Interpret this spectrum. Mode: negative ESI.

Spectrum(spectrumId=1, precursorMz=798.6496, peak_list=[(798.650, 100, "C46H88NO9- (precursor)"), (618.587, 23, "C40H76NO3-"), (620.601, 13, "C40H78NO3-"), (619.586, 10, "C44H75O-"), (742.586, 7, "C42H80NO9-"), (742.945, 6), (636.587, 4), (637.602, 4), (89.024, 4, "C3H5O3-"), (101.022, 4), (740.634, 4, "C44H86NO7-"), (469.145, 3), (688.086, 3), (636.620, 3), (253.771, 3), (138.011, 2), (239.206, 2), (687.613, 2, "C41H83O7-"), (173.066, 2), (637.903, 2), (295.077, 2), (763.739, 2), (577.338, 2), (620.183, 2), (703.058, 2), (89.066, 2), (419.824, 2), (651.502, 2)])
Result: Tentative composition C46H88NO9-. (p = 0.59). Observed at 21 s.

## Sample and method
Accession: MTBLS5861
